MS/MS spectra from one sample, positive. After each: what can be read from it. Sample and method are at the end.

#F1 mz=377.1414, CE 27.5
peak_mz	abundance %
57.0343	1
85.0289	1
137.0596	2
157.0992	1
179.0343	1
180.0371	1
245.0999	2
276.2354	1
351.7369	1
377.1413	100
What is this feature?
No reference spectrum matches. No formula scored well. Losses from the precursor: C5H8O4 to 245.0999. Small ions: 85.0289 C4H5O2+.

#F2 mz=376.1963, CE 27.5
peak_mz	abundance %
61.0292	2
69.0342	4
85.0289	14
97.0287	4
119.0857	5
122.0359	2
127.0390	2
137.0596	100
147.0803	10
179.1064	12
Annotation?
Tentatively COc1cc(CCC(C)O)ccc1OC1OC(CO)C(O)C(O)C1O or a related isomer (C17H26O8, [M+NH4]+). Class: Organooxygen compounds. Estimated probability 0.53.
Ranked candidates for C17H26O8 [M+NH4]+: COc1cc(CCC(C)O)ccc1OC1OC(CO)C(O)C(O)C1O 35% | something else 65%
Peaks: m/z 85.0289 C4H5O2+ | m/z 97.0287 C5H5O2+ | m/z 119.0857 C9H11+ | m/z 137.0596 C8H9O2+ | m/z 147.0803 C10H11O+ | m/z 179.1064 C11H15O2+ loss of C6H15NO6

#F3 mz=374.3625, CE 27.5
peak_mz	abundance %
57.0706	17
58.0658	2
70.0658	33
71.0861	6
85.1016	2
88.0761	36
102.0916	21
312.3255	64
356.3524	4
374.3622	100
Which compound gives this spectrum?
Tentatively 2-[hexadecyl-[2-(2-hydroxyethoxy)ethyl]amino]ethanol, CCCCCCCCCCCCCCCCN(CCO)CCOCCO or a related isomer (C22H47NO3, [M+H]+). Estimated probability 0.61.
Ranked candidates for C22H47NO3 [M+H]+: 2-[hexadecyl-[2-(2-hydroxyethoxy)ethyl]amino]ethanol, CCCCCCCCCCCCCCCCN(CCO)CCOCCO 61% | something else 39%
Peaks: m/z 57.0706 C4H9+ | m/z 70.0658 C4H8N+ | m/z 71.0861 C5H11+ | m/z 88.0761 C4H10NO+ | m/z 102.0916 C5H12NO+ | m/z 312.3255 C20H42NO+ loss of C2H6O2 | m/z 356.3524 C22H46NO2+ loss of H2O | m/z 374.3622 precursor

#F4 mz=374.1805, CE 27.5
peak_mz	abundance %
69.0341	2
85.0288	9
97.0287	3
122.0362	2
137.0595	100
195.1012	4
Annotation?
Tentatively Zingerone I(2)-glucopyranoside, COc1cc(CCC(C)=O)ccc1OC1OC(CO)C(O)C(O)C1O or a related isomer (C17H24O8, [M+NH4]+). Estimated probability 0.68.
Ranked candidates for C17H24O8 [M+NH4]+: Zingerone I(2)-glucopyranoside, COc1cc(CCC(C)=O)ccc1OC1OC(CO)C(O)C(O)C1O 68% | something else 32%
Peaks: m/z 85.0288 C4H5O2+ | m/z 137.0595 C8H9O2+

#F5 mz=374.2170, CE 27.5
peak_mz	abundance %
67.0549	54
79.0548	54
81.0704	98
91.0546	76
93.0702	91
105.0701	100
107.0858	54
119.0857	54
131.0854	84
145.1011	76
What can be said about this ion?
Ion formula probably C18H32NO7+. Estimated probability 0.61.
Peaks: m/z 67.0549 C5H7+ | m/z 79.0548 C6H7+ | m/z 81.0704 C6H9+ | m/z 91.0546 C7H7+ | m/z 93.0702 C7H9+ | m/z 105.0701 C8H9+ | m/z 107.0858 C8H11+ | m/z 119.0857 C9H11+ | m/z 131.0854 C10H11+ | m/z 145.1011 C11H13+

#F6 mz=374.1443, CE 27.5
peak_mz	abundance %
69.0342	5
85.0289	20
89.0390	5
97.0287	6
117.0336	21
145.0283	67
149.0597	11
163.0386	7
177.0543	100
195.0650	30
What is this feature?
Tentatively COc1cc(C=CC(=O)O)ccc1OC1OC(CO)C(O)C(O)C1O or a related isomer (C16H20O9, [M+NH4]+). Class: Organooxygen compounds. Estimated probability 0.61.
Ranked candidates for C16H20O9 [M+NH4]+: COc1cc(C=CC(=O)O)ccc1OC1OC(CO)C(O)C(O)C1O 61% | Feruloyl Hexoside, COc1cc(C=CC(=O)OC2OC(CO)C(O)C(O)C2O)ccc1O 12% | something else 27%
Peaks: m/z 69.0342 C4H5O+ | m/z 85.0289 C4H5O2+ | m/z 89.0390 C7H5+ | m/z 97.0287 C5H5O2+ | m/z 117.0336 C8H5O+ | m/z 145.0283 C9H5O2+ | m/z 149.0597 C9H9O2+ | m/z 163.0386 C9H7O3+ | m/z 177.0543 C10H9O3+ loss of C6H15NO6 | m/z 195.0650 C10H11O4+ loss of C6H13NO5

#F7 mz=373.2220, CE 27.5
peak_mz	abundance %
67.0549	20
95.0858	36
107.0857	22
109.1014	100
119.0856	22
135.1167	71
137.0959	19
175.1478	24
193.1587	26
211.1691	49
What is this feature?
C19H33O7+; most likely C19H32O7 as [M+H]+. No structure assigned. Estimated probability 0.96.
Ranked candidates for C19H32O7 [M+H]+: CC1=CC(=O)CC(C)(C)C1CCC(C)OC1OC(CO)C(O)C(O)C1O 12% | something else 88%
Peaks: m/z 67.0549 C5H7+ | m/z 95.0858 C7H11+ | m/z 107.0857 C8H11+ | m/z 109.1014 C8H13+ | m/z 119.0856 C9H11+ | m/z 135.1167 C10H15+ | m/z 137.0959 C9H13O+ | m/z 175.1478 C13H19+ loss of C6H14O7 | m/z 193.1587 C13H21O+ loss of C6H12O6 | m/z 211.1691 C13H23O2+ loss of C6H10O5

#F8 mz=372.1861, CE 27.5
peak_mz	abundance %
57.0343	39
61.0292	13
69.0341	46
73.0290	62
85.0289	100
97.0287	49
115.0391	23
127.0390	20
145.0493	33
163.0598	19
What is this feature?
Tentatively CCCOC1OC(COC2OCC(O)C(O)C2O)C(O)C(O)C1O or a related isomer (C14H26O10, [M+NH4]+). Estimated probability 0.50.
Ranked candidates for C14H26O10 [M+NH4]+: CCCOC1OC(COC2OCC(O)C(O)C2O)C(O)C(O)C1O 25% | CC(C)OC1OC(COC2OCC(O)C(O)C2O)C(O)C(O)C1O 4% | something else 71%
Peaks: m/z 57.0343 C3H5O+ | m/z 61.0292 C2H5O2+ | m/z 69.0341 C4H5O+ | m/z 73.0290 C3H5O2+ | m/z 85.0289 C4H5O2+ | m/z 97.0287 C5H5O2+ | m/z 115.0391 C5H7O3+ | m/z 127.0390 C6H7O3+ | m/z 145.0493 C6H9O4+ | m/z 163.0598 C6H11O5+

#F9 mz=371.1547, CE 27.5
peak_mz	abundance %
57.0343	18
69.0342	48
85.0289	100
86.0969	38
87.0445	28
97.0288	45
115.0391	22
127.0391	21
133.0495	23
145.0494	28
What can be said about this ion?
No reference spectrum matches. No formula scored well. Small ions: 127.0391 C6H7O3+, 115.0391 C5H7O3+, 97.0288 C5H5O2+, 87.0445 C4H7O2+, 86.0969 C5H12N+, 85.0289 C4H5O2+, 69.0342 C4H5O+. Possible markers: 86.0969 (leucine or isoleucine immonium).

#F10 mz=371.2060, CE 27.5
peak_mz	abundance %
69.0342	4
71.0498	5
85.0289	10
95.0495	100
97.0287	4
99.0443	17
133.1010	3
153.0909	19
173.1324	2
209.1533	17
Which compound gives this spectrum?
C19H31O7+; most likely C19H30O7 as [M+H]+. No structure assigned. Estimated probability 0.86.
Peaks: m/z 69.0342 C4H5O+ | m/z 71.0498 C4H7O+ | m/z 85.0289 C4H5O2+ | m/z 95.0495 C6H7O+ | m/z 97.0287 C5H5O2+ | m/z 99.0443 C5H7O2+ | m/z 153.0909 C9H13O2+ | m/z 209.1533 C13H21O2+ loss of C6H10O5

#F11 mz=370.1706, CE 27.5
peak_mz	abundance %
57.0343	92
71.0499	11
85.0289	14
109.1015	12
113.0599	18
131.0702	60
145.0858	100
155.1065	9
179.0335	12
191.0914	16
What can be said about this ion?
Ion formula probably C14H28NO10+. Estimated probability 0.61.
Peaks: m/z 57.0343 C3H5O+ | m/z 71.0499 C4H7O+ | m/z 85.0289 C4H5O2+ | m/z 109.1015 C8H13+ | m/z 113.0599 C6H9O2+ | m/z 131.0702 C6H11O3+ | m/z 145.0858 C7H13O3+ | m/z 155.1065 C9H15O2+ | m/z 179.0335 C9H7O4+ loss of C5H21NO6 | m/z 191.0914 C8H15O5+ loss of C6H13NO5

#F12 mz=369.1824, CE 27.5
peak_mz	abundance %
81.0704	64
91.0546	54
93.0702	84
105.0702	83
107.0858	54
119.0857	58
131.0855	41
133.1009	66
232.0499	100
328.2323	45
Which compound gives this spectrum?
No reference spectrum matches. Ranked ion formulas (unconfirmed): C19H30O5P+ 0.50; C24H26NaO2+ 0.09. Small ions: 133.1009 C10H13+, 131.0855 C10H11+, 119.0857 C9H11+, 107.0858 C8H11+, 105.0702 C8H9+, 93.0702 C7H9+, 91.0546 C7H7+, 81.0704 C6H9+. Possible markers: 91.0546 (benzyl or tropylium).

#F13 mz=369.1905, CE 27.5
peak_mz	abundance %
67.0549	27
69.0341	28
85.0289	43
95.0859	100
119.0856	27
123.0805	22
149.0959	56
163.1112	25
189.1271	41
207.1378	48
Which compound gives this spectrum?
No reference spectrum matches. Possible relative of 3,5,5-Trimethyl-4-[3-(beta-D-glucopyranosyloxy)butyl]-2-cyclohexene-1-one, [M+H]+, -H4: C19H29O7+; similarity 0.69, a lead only. Ranked ion formulas (unconfirmed): C19H29O7+ 0.88. If C19H29O7+: assigned ions: 207.1378 C13H19O2+, 189.1271 C13H17O+, 163.1112 C11H15O+, 149.0959 C10H13O+, 123.0805 C8H11O+, 119.0856 C9H11+, 95.0859 C7H11+, 85.0289 C4H5O2+, 69.0341 C4H5O+, 67.0549 C5H7+. Losses from the precursor: C6H10O5 to 207.1378, C6H12O6 to 189.1271.

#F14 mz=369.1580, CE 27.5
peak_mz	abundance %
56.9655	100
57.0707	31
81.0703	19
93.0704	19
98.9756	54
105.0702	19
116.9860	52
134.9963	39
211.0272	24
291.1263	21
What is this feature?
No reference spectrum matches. No formula scored well. Small ions: 105.0702 C8H9+, 93.0704 C7H9+, 81.0703 C6H9+.

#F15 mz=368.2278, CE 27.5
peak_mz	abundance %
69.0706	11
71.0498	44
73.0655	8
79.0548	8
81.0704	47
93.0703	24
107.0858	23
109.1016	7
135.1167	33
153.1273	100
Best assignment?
C16H34NO8+; most likely C16H30O8 as [M+NH4]+. No structure assigned. Estimated probability 0.89.
Peaks: m/z 69.0706 C5H9+ | m/z 71.0498 C4H7O+ | m/z 73.0655 C4H9O+ | m/z 79.0548 C6H7+ | m/z 81.0704 C6H9+ | m/z 93.0703 C7H9+ | m/z 107.0858 C8H11+ | m/z 109.1016 C8H13+ | m/z 135.1167 C10H15+ | m/z 153.1273 C10H17O+

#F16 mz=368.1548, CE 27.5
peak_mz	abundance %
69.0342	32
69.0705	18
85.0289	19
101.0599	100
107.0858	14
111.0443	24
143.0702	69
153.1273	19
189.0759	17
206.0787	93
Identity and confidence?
Ion formula probably C14H26NO10+. Estimated probability 0.51.
Peaks: m/z 69.0342 C4H5O+ | m/z 69.0705 C5H9+ | m/z 85.0289 C4H5O2+ | m/z 101.0599 C5H9O2+ | m/z 107.0858 C8H11+ | m/z 111.0443 C6H7O2+ | m/z 143.0702 C7H11O3+ | m/z 153.1273 C10H17O+ | m/z 189.0759 C8H13O5+ loss of C6H13NO5

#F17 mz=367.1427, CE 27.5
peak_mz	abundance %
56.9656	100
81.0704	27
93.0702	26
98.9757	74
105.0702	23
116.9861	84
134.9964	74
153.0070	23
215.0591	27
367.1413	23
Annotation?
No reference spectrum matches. No formula scored well. Small ions: 105.0702 C8H9+, 93.0702 C7H9+, 81.0704 C6H9+.

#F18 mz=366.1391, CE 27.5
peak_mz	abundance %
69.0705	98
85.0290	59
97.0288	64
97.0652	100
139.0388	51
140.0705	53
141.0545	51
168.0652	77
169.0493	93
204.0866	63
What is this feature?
C14H24NO10+; most likely C14H23NO10 as [M+H]+. No structure assigned. Estimated probability 0.72.
Peaks: m/z 69.0705 C5H9+ | m/z 85.0290 C4H5O2+ | m/z 97.0288 C5H5O2+ | m/z 97.0652 C6H9O+ | m/z 139.0388 C7H7O3+ | m/z 140.0705 C7H10NO2+ | m/z 141.0545 C7H9O3+ | m/z 168.0652 C8H10NO3+ loss of C6H14O7 | m/z 169.0493 C8H9O4+ loss of C6H15NO6 | m/z 204.0866 C8H14NO5+ loss of C6H10O5

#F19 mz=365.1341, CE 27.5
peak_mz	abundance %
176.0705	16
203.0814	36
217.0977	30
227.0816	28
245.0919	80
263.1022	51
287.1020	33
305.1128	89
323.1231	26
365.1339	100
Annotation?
C17H21N2O7+; most likely C17H20N2O7 as [M+H]+. No structure assigned. Estimated probability 0.86.
Peaks: m/z 176.0705 C10H10NO2+ loss of C7H11NO5 | m/z 203.0814 C11H11N2O2+ loss of C6H10O5 | m/z 217.0977 C12H13N2O2+ loss of C5H8O5 | m/z 227.0816 C13H11N2O2+ loss of C4H10O5 | m/z 245.0919 C13H13N2O3+ loss of C4H8O4 | m/z 263.1022 C13H15N2O4+ loss of C4H6O3 | m/z 305.1128 C15H17N2O5+ loss of C2H4O2 | m/z 365.1339 precursor

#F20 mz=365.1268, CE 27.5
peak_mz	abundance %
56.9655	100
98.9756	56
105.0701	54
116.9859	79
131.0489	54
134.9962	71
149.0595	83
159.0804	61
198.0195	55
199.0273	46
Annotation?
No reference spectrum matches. No formula scored well. Small ions: 131.0489 C9H7O+, 105.0701 C8H9+.

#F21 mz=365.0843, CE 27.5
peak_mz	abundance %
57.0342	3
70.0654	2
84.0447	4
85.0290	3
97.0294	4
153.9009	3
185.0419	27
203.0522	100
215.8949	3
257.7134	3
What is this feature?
Tentatively Caffeic acid hexoside, O=C(C=Cc1ccc(O)c(O)c1)OC1OC(CO)C(O)C(O)C1O or a related isomer (C15H18O9, [M+Na]+). Estimated probability 0.55.
Ranked candidates for C15H18O9 [M+Na]+: Caffeic acid hexoside, O=C(C=Cc1ccc(O)c(O)c1)OC1OC(CO)C(O)C(O)C1O 13% | O=CC(OC(=O)C=Cc1ccc(O)c(O)c1)C(O)C(O)C(O)CO 4% | something else 83%
Peaks: m/z 185.0419 C6H10NaO5+ loss of C9H8O4 | m/z 203.0522 C6H12NaO6+ loss of C9H6O3

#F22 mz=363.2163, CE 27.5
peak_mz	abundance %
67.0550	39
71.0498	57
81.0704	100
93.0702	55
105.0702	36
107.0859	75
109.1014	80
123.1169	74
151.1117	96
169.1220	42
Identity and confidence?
C21H31O5+; most likely C21H30O5 as [M+H]+. No structure assigned. Estimated probability 0.84.
Ranked candidates for C21H30O5 [M+H]+: C=C(C)C(CCC(C)=CCOc1c(OC)cc(C=CC)cc1OC)OO (in silico) 9% | CC=Cc1cc(OC)c(OCC=C(C)CC=CC(C)(C)OO)c(OC)c1 (in silico) 4% | COc1cc(C=CCO)cc(OC)c1OCC=C(C)CC=CC(C)(C)O 4% | something else 83%
Peaks: m/z 67.0550 C5H7+ | m/z 71.0498 C4H7O+ | m/z 81.0704 C6H9+ | m/z 93.0702 C7H9+ | m/z 105.0702 C8H9+ | m/z 107.0859 C8H11+ | m/z 109.1014 C8H13+ | m/z 123.1169 C9H15+ | m/z 151.1117 C10H15O+ | m/z 169.1220 C10H17O2+ loss of C11H14O3

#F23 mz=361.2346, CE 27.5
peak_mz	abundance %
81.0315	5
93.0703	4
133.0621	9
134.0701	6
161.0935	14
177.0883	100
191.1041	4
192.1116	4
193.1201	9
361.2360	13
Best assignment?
Ion formula probably C20H34NaO4+. Estimated probability 0.59.
Peaks: m/z 81.0315 C3H6NaO+ | m/z 93.0703 C7H9+ | m/z 133.0621 C7H10NaO+ | m/z 161.0935 C9H14NaO+ | m/z 177.0883 C9H14NaO2+ loss of C11H20O2 | m/z 193.1201 C10H18NaO2+ loss of C10H16O2 | m/z 361.2360 precursor

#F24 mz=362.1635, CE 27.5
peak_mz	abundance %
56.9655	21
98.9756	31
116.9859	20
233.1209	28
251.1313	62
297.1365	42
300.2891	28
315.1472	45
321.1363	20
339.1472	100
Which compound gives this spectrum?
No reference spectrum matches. No formula scored well. Losses from the precursor: C5H7NO3 to 233.1209.

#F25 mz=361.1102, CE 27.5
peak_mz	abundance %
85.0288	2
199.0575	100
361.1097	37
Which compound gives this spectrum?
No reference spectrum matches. Ranked ion formulas (unconfirmed): C19H21O5S+ 0.68; C13H22NaO10+ 0.30. Losses from the precursor: C6H10O5 to 199.0575.

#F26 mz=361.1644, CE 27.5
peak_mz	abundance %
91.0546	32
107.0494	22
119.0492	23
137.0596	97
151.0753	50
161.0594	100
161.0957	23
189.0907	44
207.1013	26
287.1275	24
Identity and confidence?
C20H25O6+; most likely C20H24O6 as [M+H]+. No structure assigned. Estimated probability 0.89.
Ranked candidates: Dihydrodehydrodiconiferyl alcohol, COc1cc(C2Oc3c(OC)cc(CCCO)cc3C2CO)ccc1O as [M+H]+ 22% | COc1cc(C2Oc3c(OC)cc(C(O)C(C)O)cc3C2C)ccc1O as [M+H]+ 5% | 4,7,9,9'-Tetrahydroxy-3,3'-dimethoxy-8-O-4'-neolignan, COc1cc(C(O)C(CO)Oc2ccc(CCCO)cc2OC)ccc1O as [M+H-H2O]+ 3% | something else 70%
Peaks: m/z 91.0546 C7H7+ | m/z 107.0494 C7H7O+ | m/z 119.0492 C8H7O+ | m/z 137.0596 C8H9O2+ | m/z 151.0753 C9H11O2+ | m/z 161.0594 C10H9O2+ | m/z 161.0957 C11H13O+ | m/z 189.0907 C12H13O2+ loss of C8H12O4 | m/z 207.1013 C12H15O3+ loss of C8H10O3 | m/z 287.1275 C17H19O4+ loss of C3H6O2

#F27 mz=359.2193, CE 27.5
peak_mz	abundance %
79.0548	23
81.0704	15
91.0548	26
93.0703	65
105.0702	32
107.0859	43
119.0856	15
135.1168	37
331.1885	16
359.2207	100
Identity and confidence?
Ion formula probably C20H32NaO4+. Estimated probability 0.74.
Peaks: m/z 79.0548 C6H7+ | m/z 81.0704 C6H9+ | m/z 91.0548 C7H7+ | m/z 93.0703 C7H9+ | m/z 105.0702 C8H9+ | m/z 107.0859 C8H11+ | m/z 119.0856 C9H11+ | m/z 135.1168 C10H15+ | m/z 331.1885 C18H28NaO4+ loss of C2H4 | m/z 359.2207 precursor

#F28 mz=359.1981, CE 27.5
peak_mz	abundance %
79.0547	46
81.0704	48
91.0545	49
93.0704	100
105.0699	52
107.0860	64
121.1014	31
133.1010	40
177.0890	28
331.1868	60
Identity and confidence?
Ion formula probably C20H32KO3+. Estimated probability 0.86.
Peaks: m/z 79.0547 C6H7+ | m/z 81.0704 C6H9+ | m/z 91.0545 C7H7+ | m/z 93.0704 C7H9+ | m/z 105.0699 C8H9+ | m/z 107.0860 C8H11+ | m/z 121.1014 C9H13+ | m/z 133.1010 C10H13+

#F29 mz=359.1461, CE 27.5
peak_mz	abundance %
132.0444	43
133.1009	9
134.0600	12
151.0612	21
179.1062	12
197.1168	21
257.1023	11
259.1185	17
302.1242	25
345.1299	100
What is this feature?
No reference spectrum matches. Ranked ion formulas (unconfirmed): C16H19N6O4+ 0.38. Small ions: 151.0612 C6H7N4O+, 133.1009 C10H13+.

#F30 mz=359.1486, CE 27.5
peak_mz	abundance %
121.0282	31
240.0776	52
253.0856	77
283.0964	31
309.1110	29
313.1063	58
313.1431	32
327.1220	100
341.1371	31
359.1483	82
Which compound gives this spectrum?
C20H23O6+; most likely C20H22O6 as [M+H]+. No structure assigned. Estimated probability 0.94.
Ranked candidates for C20H22O6 [M+H]+: COc1cc(-c2cc3cc(CCCO)cc(OC)c3o2)cc(OC)c1O 44% | something else 56%
Peaks: m/z 121.0282 C7H5O2+ | m/z 240.0776 C15H12O3+• | m/z 253.0856 C16H13O3+ loss of C4H10O3 | m/z 283.0964 C17H15O4+ loss of C3H8O2 | m/z 313.1431 C19H21O4+ loss of CH2O2 | m/z 359.1483 precursor

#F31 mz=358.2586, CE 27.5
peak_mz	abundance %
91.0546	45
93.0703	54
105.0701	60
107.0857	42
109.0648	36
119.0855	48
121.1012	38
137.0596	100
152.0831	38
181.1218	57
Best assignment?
C19H36NO5+; most likely C19H32O5 as [M+NH4]+. No structure assigned. Estimated probability 0.84.
Peaks: m/z 91.0546 C7H7+ | m/z 93.0703 C7H9+ | m/z 105.0701 C8H9+ | m/z 107.0857 C8H11+ | m/z 109.0648 C7H9O+ | m/z 119.0855 C9H11+ | m/z 121.1012 C9H13+ | m/z 137.0596 C8H9O2+ | m/z 152.0831 C9H12O2+• | m/z 181.1218 C11H17O2+ loss of C8H19NO3

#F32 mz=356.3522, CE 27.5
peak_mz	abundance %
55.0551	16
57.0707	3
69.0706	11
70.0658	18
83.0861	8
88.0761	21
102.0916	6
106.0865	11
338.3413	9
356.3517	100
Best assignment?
Likely n-oleyldiethanolamine, CCCCCCCCC=CCCCCCCCCN(CCO)CCO or a close isomer (C22H45NO2, [M+H]+). Estimated probability 0.72.
Ranked candidates for C22H45NO2 [M+H]+: n-oleyldiethanolamine, CCCCCCCCC=CCCCCCCCCN(CCO)CCO 72% | something else 28%
Peaks: m/z 55.0551 C4H7+ | m/z 57.0707 C4H9+ | m/z 69.0706 C5H9+ | m/z 70.0658 C4H8N+ | m/z 83.0861 C6H11+ | m/z 88.0761 C4H10NO+ | m/z 102.0916 C5H12NO+ | m/z 106.0865 C4H12NO2+ | m/z 338.3413 C22H44NO+ loss of H2O | m/z 356.3517 precursor

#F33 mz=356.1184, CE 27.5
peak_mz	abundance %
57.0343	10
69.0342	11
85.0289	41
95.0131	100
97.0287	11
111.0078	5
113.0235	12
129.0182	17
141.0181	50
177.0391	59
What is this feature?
Tentatively ascorbyl glucoside, O=C1OC(C(O)CO)C(O)=C1OC1OC(CO)C(O)C(O)C1O or a related isomer (C12H18O11, [M+NH4]+). Estimated probability 0.67.
Ranked candidates for C12H18O11 [M+NH4]+: ascorbyl glucoside, O=C1OC(C(O)CO)C(O)=C1OC1OC(CO)C(O)C(O)C1O 67% | O=C1OC(C(O)CO)C(OC2OC(CO)C(O)C(O)C2O)C1=O 13% | something else 20%
Peaks: m/z 57.0343 C3H5O+ | m/z 69.0342 C4H5O+ | m/z 85.0289 C4H5O2+ | m/z 95.0131 C5H3O2+ | m/z 97.0287 C5H5O2+ | m/z 111.0078 C5H3O3+ | m/z 113.0235 C5H5O3+ | m/z 129.0182 C5H5O4+ | m/z 141.0181 C6H5O4+ | m/z 177.0391 C6H9O6+ loss of C6H13NO5

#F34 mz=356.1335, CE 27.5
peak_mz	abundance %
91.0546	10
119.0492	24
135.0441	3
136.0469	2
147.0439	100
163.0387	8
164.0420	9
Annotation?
C16H22NO8+; most likely C16H18O8 as [M+NH4]+. No structure assigned. Estimated probability 0.71.
Ranked candidates for C16H18O8 [M+NH4]+: 4-P-Coumaroylquinic acid, O=C(C=Cc1ccc(O)cc1)OC1C(O)CC(O)(C(=O)O)CC1O 9% | O=C(C=Cc1ccc(O)cc1)OC1CC(O)(C(=O)O)CC(O)C1O 7% | something else 84%
Peaks: m/z 91.0546 C7H7+ | m/z 119.0492 C8H7O+ | m/z 147.0439 C9H7O2+ | m/z 163.0387 C9H7O3+ loss of C7H15NO5

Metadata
Organism listed for the study: Illicium henryi
MS platform: Q Exactive
Study: Reference metabolome of Illicium henryi, several tissues, redundant spectra removed
